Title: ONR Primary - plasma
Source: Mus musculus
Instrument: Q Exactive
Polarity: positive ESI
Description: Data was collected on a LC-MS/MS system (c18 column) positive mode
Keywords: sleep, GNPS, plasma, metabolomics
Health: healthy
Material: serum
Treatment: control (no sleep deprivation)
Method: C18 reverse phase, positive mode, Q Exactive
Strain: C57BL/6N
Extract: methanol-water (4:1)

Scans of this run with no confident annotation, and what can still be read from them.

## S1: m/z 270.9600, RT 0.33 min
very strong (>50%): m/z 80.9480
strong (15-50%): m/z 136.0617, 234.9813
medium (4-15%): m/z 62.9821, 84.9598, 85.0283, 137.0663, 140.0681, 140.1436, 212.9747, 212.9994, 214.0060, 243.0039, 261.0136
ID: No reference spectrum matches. No confident formula.

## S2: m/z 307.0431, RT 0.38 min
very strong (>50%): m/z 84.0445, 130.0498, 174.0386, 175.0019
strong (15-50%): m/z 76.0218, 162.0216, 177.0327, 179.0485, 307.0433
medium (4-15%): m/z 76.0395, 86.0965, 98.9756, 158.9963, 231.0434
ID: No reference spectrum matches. Ranked ion formulas (unconfirmed): C8H12N4O7P+, score 0.09. Mass differences fit C5H8O4 to 175.0019. By mass alone: 130.0498 C5H8NO3+, 86.0965 C5H12N+, 84.0445 C4H6NO+, 76.0395 C2H6NO2+. Commonly read as 84.0445 (glutamate or glutamine fragment), though other structures fit.

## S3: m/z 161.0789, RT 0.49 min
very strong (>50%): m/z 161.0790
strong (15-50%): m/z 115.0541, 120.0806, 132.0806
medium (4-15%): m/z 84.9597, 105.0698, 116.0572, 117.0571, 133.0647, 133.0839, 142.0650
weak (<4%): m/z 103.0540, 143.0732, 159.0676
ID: Ion formula probably C10H10NO+. The selected precursor is its M+1 isotope peak.

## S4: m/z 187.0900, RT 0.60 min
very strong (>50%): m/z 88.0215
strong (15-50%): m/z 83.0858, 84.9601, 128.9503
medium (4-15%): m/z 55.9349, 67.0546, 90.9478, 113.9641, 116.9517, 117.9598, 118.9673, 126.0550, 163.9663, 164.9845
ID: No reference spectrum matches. No confident formula. By mass alone: 83.0858 C6H11+, 67.0546 C5H7+.

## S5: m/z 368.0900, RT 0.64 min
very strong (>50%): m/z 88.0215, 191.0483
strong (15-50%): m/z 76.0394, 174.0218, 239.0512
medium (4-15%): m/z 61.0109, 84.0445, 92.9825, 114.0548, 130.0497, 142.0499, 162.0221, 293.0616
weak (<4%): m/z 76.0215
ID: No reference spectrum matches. No confident formula. By mass alone: 142.0499 C6H8NO3+, 130.0497 C5H8NO3+, 84.0445 C4H6NO+, 76.0394 C2H6NO2+.

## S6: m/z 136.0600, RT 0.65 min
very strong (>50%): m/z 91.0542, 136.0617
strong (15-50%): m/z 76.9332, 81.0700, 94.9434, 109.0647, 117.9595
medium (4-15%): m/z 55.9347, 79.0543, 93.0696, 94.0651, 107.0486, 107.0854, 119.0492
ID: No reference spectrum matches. No confident formula.

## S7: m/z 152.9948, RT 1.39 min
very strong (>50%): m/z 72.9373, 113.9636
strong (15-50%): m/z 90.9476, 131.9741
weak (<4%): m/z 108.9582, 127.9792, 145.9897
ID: Reads as inorganic or metal-containing ion.

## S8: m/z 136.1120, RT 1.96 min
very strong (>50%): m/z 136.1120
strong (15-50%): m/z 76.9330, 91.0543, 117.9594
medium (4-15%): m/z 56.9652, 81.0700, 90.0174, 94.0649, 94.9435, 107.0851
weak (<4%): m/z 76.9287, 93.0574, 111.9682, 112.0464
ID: Composition C9H14N+; not identified further.

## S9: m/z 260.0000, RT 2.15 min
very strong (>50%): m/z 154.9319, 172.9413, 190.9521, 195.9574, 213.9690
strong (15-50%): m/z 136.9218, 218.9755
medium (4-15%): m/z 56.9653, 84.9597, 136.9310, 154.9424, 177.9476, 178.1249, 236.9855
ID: Reads as inorganic or metal-containing ion.

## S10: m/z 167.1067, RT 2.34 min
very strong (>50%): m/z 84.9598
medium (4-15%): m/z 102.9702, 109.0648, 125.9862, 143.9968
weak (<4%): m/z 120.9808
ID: Ion formula probably C10H15O2+. Much of the strong signal is not assigned to this ion.

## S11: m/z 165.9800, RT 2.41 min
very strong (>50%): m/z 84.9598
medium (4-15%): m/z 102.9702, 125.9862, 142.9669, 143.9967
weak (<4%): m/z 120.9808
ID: Reads as inorganic or metal-containing ion.

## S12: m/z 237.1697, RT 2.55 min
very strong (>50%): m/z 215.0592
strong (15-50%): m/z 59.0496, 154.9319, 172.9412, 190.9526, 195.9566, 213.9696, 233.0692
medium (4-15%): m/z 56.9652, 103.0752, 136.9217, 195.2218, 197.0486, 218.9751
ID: Ion formula probably C11H25O5+. This scan alone may not settle the call. Much of the strong signal is not assigned to this ion.

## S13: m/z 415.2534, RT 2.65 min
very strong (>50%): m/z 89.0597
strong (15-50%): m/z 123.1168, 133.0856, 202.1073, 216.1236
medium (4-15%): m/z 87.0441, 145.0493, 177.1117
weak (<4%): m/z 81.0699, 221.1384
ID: Likely Nonaethylene glycol, OCCOCCOCCOCCOCCOCCOCCOCCOCCO (C18H38O10, [M+H]+).
Peak assignments: 177.1117: C8H17O4+ from *CCOCCOCCOCCO; 145.0493: C6H9O4+; 133.0856: C6H13O3+ from *CCOCCOCCO; 123.1168: C9H15+; 89.0597: C4H9O2+ from *CCOCCO; 87.0441: C4H7O2+
Structure candidates for C18H38O10 [M+H]+, most likely first: Nonaethylene glycol, OCCOCCOCCOCCOCCOCCOCCOCCOCCO 0.84; not listed 0.16

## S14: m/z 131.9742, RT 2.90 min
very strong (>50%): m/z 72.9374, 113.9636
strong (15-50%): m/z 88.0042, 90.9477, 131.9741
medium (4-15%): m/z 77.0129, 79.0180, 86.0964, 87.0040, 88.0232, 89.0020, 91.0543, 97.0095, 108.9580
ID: Probably not a sample metabolite as such: iron adduct ion, FeC2H6NO2+.

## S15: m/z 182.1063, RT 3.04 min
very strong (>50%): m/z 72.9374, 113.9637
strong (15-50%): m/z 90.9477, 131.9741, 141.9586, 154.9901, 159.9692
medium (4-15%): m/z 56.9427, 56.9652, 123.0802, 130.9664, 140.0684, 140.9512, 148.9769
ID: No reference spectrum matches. No confident formula. By mass alone: 123.0802 C8H11O+.

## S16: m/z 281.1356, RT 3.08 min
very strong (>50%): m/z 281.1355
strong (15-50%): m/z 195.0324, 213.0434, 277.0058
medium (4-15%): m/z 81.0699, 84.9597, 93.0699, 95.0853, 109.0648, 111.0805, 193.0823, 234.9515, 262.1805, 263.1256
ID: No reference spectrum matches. No confident formula. Mass differences fit H2O to 263.1256. By mass alone: 111.0805 C7H11O+, 109.0648 C7H9O+, 95.0853 C7H11+, 93.0699 C7H9+, 81.0699 C6H9+.

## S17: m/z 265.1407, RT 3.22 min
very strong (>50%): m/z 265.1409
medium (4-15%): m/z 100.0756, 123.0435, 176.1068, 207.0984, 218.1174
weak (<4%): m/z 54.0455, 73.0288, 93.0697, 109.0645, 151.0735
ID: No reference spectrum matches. No confident formula. By mass alone: 109.0645 C7H9O+, 100.0756 C5H10NO+, 93.0697 C7H9+, 73.0288 C3H5O2+.

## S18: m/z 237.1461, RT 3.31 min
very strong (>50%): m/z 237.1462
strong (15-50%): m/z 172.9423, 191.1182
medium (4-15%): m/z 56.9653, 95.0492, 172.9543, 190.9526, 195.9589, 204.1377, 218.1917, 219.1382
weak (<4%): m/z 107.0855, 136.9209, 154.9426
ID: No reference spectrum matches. No confident formula.

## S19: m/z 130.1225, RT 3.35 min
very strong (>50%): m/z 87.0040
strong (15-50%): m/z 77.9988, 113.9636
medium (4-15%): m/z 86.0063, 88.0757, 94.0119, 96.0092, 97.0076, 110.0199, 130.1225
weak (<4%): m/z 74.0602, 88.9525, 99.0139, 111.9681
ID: Ion formula probably C7H16NO+. Much of the strong signal is not assigned to this ion.

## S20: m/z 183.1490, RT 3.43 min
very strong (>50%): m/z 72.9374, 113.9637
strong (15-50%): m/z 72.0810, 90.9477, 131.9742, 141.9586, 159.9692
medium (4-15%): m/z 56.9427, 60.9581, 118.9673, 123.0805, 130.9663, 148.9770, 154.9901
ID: Reads as inorganic or metal-containing ion.

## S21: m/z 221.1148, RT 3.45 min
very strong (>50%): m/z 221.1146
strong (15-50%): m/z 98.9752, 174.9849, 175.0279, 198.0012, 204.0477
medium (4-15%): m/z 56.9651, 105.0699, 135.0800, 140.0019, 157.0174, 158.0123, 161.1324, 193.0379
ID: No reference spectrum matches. No confident formula.

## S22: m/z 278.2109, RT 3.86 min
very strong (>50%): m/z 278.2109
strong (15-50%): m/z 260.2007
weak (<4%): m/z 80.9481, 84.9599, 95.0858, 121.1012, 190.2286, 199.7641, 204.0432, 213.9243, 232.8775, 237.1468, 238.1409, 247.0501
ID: Ion C17H28NO2+, likely [M+H]+ of C17H27NO2; structure open.
Peak assignments: 278.2109: C17H28NO2+ precursor; 260.2007: C17H26NO+; 121.1012: C9H13+; 95.0858: C7H11+

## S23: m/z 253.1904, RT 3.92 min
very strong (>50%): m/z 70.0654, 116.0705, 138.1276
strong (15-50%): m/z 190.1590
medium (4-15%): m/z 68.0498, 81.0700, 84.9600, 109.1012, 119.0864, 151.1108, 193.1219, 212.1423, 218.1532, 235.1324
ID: Ion formula probably C14H25N2O2+.
Peak assignments: 218.1532: C14H20NO+; 193.1219: C12H17O2+; 190.1590: C13H20N+; 151.1108: C10H15O+; 138.1276: C9H16N+; 119.0864: C9H11+; 116.0705: C5H10NO2+; 109.1012: C8H13+; 81.0700: C6H9+; 70.0654: C4H8N+; 68.0498: C4H6N+

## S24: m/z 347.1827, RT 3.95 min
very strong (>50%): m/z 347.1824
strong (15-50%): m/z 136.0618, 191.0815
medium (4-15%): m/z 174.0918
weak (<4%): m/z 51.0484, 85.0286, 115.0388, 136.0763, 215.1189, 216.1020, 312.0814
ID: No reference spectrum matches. No confident formula. By mass alone: 136.0618 C5H6N5+, 115.0388 C5H7O3+, 85.0286 C4H5O2+. Commonly read as 136.0618 (protonated adenine), though other structures fit.

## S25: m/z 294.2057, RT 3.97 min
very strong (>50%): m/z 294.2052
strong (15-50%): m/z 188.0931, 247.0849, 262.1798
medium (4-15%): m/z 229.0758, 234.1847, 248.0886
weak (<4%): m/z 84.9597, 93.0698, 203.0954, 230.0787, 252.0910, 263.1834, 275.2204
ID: Ion C17H28NO3+, likely [M+H]+ of C17H27NO3; structure open.

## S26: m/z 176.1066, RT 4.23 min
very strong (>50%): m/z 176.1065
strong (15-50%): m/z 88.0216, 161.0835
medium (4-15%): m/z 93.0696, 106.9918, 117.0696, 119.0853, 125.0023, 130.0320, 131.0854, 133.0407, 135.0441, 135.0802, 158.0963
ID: Ion formula probably C11H14NO+.
Peak assignments: 176.1065: C11H14NO+ precursor; 161.0835: C10H11NO+•; 158.0963: C11H12N+; 135.0802: C9H11O+; 131.0854: C10H11+; 119.0853: C9H11+; 117.0696: C9H9+; 93.0696: C7H9+

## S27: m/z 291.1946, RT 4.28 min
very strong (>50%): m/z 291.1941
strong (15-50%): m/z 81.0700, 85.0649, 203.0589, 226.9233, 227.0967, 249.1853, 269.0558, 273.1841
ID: Composition C18H27O3+; not identified further. This scan alone may not settle the call.

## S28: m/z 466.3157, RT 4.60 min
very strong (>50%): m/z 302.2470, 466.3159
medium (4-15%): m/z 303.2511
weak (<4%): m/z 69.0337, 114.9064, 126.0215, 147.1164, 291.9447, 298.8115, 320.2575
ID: Ion formula probably C26H44NO6+. This scan alone may not settle the call.
Peak assignments: 466.3159: C26H44NO6+ precursor; 320.2575: C20H34NO2+; 302.2470: C20H32NO+

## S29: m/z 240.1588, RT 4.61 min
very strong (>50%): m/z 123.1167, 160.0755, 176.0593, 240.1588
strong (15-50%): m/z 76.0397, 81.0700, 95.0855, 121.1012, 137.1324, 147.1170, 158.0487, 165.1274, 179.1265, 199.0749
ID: Composition C13H22NO3+; not identified further. This scan alone may not settle the call.
Peak assignments: 240.1588: C13H22NO3+ precursor; 165.1274: C11H17O+; 160.0755: C10H10NO+; 147.1170: C11H15+; 137.1324: C10H17+; 123.1167: C9H15+; 121.1012: C9H13+; 95.0855: C7H11+; 81.0700: C6H9+; 76.0397: C2H6NO2+
Structure candidates for C13H21NO3 [M+H]+, most likely first: CC(C)=CCCC(C)=CCC(=O)NCC(=O)O (in silico) 0.09; C=C(C)C(CC=C(C)C)CC(=O)NCC(=O)O (in silico) 0.04; not listed 0.87
